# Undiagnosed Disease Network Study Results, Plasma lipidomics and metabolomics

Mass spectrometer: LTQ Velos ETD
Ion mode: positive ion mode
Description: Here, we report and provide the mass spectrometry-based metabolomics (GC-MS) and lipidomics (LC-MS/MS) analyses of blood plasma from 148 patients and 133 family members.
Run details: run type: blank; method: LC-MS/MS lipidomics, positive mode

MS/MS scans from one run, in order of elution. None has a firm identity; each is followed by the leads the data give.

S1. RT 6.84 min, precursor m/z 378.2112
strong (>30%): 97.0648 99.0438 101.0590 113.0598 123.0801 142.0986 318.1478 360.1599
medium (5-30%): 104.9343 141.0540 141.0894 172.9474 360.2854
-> Ion formula probably C17H32NO8+. This spectrum alone may not be enough to confirm it.
Annotated peaks: m/z 97.0648 C6H9O+; m/z 99.0438 C5H7O2+; m/z 101.0590 C5H9O2+; m/z 113.0598 C6H9O2+; m/z 123.0801 C8H11O+; m/z 141.0540 C7H9O3+

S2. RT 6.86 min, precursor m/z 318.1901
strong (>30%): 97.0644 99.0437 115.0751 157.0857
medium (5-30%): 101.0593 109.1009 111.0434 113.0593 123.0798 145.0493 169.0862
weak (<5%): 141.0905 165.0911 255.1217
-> Ion C15H28NO6+, likely [M+NH4]+ of C15H24O6; structure open.
Structure candidates for C15H24O6 [M+NH4]+, most likely first: CC=COC1C(C2COC(C)(C)O2)OC2OC(C)(C)OC21, p=0.11; something else, p=0.89
Annotated peaks: m/z 97.0644 C6H9O+; m/z 99.0437 C5H7O2+; m/z 101.0593 C5H9O2+; m/z 109.1009 C8H13+; m/z 111.0434 C6H7O2+; m/z 113.0593 C6H9O2+; m/z 115.0751 C6H11O2+; m/z 123.0798 C8H11O+ (loss of C7H17NO5); m/z 141.0905 C8H13O2+ (loss of C7H15NO4); m/z 145.0493 C6H9O4+ (loss of C9H19NO2); m/z 157.0857 C8H13O3+ (loss of C7H15NO3); m/z 165.0911 C10H13O2+ (loss of C5H15NO4); m/z 169.0862 C9H13O3+ (loss of C6H15NO3); m/z 255.1217 C13H19O5+ (loss of C2H9NO)

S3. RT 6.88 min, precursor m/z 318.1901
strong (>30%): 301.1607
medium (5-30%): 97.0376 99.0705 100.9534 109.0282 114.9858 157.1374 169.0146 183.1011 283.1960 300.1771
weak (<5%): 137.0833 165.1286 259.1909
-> Ion formula C15H28NO6+; adduct and structure open. A better scan would help confirm this.

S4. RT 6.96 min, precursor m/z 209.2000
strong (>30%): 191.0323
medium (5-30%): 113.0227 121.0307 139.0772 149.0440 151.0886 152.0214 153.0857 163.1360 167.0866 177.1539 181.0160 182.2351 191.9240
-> Likely siloxane background ion. A better scan would help confirm this.

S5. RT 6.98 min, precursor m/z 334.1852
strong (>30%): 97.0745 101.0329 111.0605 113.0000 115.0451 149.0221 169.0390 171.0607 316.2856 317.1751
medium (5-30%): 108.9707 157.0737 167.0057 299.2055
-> Ion formula probably C15H28NO7+. A better scan would help confirm this. Much of the strong signal is not assigned to this ion.

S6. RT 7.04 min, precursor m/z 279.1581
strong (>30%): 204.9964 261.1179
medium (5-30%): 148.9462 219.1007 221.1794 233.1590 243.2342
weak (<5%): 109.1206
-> Ion formula C16H23O4+; adduct and structure open. A better scan would help confirm this. Much of the strong signal is not assigned to this ion.

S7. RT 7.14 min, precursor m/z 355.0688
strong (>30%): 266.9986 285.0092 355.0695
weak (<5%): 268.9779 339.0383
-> Likely siloxane background ion.

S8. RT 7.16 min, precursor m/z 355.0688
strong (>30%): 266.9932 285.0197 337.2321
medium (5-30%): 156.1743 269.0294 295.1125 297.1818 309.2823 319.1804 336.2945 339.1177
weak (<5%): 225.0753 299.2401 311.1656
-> Likely siloxane background ion. A better scan would help confirm this.

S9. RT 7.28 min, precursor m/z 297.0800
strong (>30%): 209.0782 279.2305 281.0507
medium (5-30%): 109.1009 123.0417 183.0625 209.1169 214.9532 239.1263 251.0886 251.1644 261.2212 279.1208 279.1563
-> By mass alone: 109.1009 C8H13+. No confident formula. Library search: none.

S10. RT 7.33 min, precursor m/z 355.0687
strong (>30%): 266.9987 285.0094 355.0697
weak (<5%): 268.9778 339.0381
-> Likely siloxane background ion.

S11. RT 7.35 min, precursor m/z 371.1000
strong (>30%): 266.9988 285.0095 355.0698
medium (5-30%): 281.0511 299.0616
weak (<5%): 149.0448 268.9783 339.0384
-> Likely siloxane background ion. A better scan would help confirm this.

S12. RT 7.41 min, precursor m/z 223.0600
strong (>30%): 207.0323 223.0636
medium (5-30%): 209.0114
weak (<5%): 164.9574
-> Likely siloxane background ion.

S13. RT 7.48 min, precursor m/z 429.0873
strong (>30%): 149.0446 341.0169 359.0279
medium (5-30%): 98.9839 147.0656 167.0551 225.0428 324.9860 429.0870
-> Likely siloxane background ion.

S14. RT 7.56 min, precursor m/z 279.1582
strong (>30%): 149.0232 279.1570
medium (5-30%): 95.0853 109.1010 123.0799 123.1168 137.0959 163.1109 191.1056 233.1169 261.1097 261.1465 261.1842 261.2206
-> Ion C16H23O4+, likely [M+H]+ of C16H22O4; structure open. Likely class: Benzene and substituted derivatives.
Structure candidates for C16H22O4 [M+H]+, most likely first: Dibutyl phthalate, CCCCOC(=O)c1ccccc1C(=O)OCCCC, p=0.30; Diisobutyl phthalate, CC(C)COC(=O)c1ccccc1C(=O)OCC(C)C, p=0.07; MEHP, CCCCC(CC)COC(=O)c1ccccc1C(=O)O, p=0.06; Octyl hydrogen phthalate, CCCCCCCCOC(=O)c1ccccc1C(=O)O, p=0.05; something else, p=0.52
Annotated peaks: m/z 95.0853 C7H11+ (loss of C9H12O4); m/z 109.1010 C8H13+ (loss of C8H10O4); m/z 123.0799 C8H11O+ (loss of C8H12O3); m/z 123.1168 C9H15+ (loss of C7H8O4); m/z 137.0959 C9H13O+ (loss of C7H10O3); m/z 149.0232 C8H5O3+ (loss of C8H18O); m/z 163.1109 C11H15O+ (loss of C5H8O3); m/z 191.1056 C12H15O2+ (loss of C4H8O2); m/z 233.1169 C14H17O3+ (loss of C2H6O); m/z 261.1465 C16H21O3+ (loss of H2O); m/z 279.1570 C16H23O4+ (precursor)

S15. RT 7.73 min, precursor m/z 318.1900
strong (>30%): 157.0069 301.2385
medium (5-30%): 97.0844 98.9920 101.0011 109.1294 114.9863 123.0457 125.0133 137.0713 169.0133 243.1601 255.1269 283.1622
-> Ion formula C15H28NO6+; adduct and structure open. A better scan would help confirm this. Much of the strong signal is not assigned to this ion.

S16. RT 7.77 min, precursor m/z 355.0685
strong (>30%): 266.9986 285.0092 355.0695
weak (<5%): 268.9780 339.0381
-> Likely siloxane background ion.

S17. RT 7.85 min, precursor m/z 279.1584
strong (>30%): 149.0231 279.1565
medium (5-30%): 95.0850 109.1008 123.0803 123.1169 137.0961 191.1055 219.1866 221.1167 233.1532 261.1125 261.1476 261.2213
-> Ion C16H23O4+, likely [M+H]+ of C16H22O4; structure open.
Structure candidates for C16H22O4 [M+H]+, most likely first: Dibutyl phthalate, CCCCOC(=O)c1ccccc1C(=O)OCCCC, p=0.16; Octyl hydrogen phthalate, CCCCCCCCOC(=O)c1ccccc1C(=O)O, p=0.07; bis(prop-1-ynyl) decanedioate, CC#COC(=O)CCCCCCCCC(=O)OC#CC, p=0.04; something else, p=0.73
Annotated peaks: m/z 95.0850 C7H11+ (loss of C9H12O4); m/z 109.1008 C8H13+ (loss of C8H10O4); m/z 123.0803 C8H11O+ (loss of C8H12O3); m/z 123.1169 C9H15+ (loss of C7H8O4); m/z 137.0961 C9H13O+ (loss of C7H10O3); m/z 149.0231 C8H5O3+ (loss of C8H18O); m/z 191.1055 C12H15O2+ (loss of C4H8O2); m/z 221.1167 C13H17O3+ (loss of C3H6O); m/z 233.1532 C15H21O2+ (loss of CH2O2); m/z 261.1476 C16H21O3+ (loss of H2O); m/z 279.1565 C16H23O4+ (precursor)

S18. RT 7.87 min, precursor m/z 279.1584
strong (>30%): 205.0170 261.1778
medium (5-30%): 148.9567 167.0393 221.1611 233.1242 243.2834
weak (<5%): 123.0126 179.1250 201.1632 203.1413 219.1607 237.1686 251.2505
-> Ion formula C16H23O4+; adduct and structure open. A better scan would help confirm this. Much of the strong signal is not assigned to this ion.

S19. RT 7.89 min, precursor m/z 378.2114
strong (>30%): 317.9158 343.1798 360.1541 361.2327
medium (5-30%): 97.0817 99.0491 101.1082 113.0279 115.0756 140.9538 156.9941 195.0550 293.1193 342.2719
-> By mass alone: 101.1082 C5H13N2+. No confident formula. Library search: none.

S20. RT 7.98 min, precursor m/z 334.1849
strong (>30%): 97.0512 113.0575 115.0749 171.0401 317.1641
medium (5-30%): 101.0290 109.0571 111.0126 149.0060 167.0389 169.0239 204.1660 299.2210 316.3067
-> Ion formula C15H28NO7+; adduct and structure open. A better scan would help confirm this. Much of the strong signal is not assigned to this ion.

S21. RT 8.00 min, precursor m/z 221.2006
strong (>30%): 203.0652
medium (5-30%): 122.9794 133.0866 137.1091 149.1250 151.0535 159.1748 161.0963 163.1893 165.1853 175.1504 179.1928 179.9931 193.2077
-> By mass alone: 159.1748 C10H23O+. No confident formula. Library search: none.

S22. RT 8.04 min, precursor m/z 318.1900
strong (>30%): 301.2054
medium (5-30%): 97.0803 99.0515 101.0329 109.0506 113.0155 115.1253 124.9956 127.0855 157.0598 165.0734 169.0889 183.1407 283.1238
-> Ion formula C15H28NO6+; adduct and structure open. A better scan would help confirm this. Much of the strong signal is not assigned to this ion.

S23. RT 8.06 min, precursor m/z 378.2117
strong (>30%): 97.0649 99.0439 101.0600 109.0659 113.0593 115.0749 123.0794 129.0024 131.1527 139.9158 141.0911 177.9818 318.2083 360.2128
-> Ion formula probably C17H32NO8+. A better scan would help confirm this.
Annotated peaks: m/z 97.0649 C6H9O+; m/z 99.0439 C5H7O2+; m/z 101.0600 C5H9O2+; m/z 109.0659 C7H9O+; m/z 113.0593 C6H9O2+; m/z 115.0749 C6H11O2+; m/z 123.0794 C8H11O+; m/z 129.0024 CH5O7+; m/z 141.0911 C8H13O2+

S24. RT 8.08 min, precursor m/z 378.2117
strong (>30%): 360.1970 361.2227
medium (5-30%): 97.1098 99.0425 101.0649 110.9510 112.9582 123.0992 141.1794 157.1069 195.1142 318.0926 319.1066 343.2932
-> Ion formula probably C17H32NO8+. A better scan would help confirm this. Much of the strong signal is not assigned to this ion.

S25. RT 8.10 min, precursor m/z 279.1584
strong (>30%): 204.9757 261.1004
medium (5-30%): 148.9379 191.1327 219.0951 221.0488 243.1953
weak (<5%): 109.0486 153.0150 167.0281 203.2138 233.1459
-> Ion formula C16H23O4+; adduct and structure open. A better scan would help confirm this. Much of the strong signal is not assigned to this ion.

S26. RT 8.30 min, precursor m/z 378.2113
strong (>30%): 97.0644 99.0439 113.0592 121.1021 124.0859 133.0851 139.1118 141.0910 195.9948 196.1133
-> Ion formula probably C17H32NO8+. A better scan would help confirm this.
Annotated peaks: m/z 97.0644 C6H9O+; m/z 99.0439 C5H7O2+; m/z 113.0592 C6H9O2+; m/z 121.1021 C9H13+; m/z 133.0851 C6H13O3+; m/z 139.1118 C9H15O+; m/z 141.0910 C8H13O2+; m/z 196.1133 C14H14N+ (loss of C3H18O8)

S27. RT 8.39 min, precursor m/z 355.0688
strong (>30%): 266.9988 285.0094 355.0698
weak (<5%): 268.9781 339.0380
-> Likely siloxane background ion.

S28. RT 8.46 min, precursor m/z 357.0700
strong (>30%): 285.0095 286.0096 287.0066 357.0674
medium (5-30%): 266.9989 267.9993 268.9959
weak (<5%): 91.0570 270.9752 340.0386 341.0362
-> Formula candidates: C15H12F3N2O5+ (89% of fragment height). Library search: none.

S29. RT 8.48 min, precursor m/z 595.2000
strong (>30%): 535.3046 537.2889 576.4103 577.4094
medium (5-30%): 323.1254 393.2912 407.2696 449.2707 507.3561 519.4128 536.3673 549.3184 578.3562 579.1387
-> Ion formula probably C28H35O14+. Much of the strong signal is not assigned to this ion.
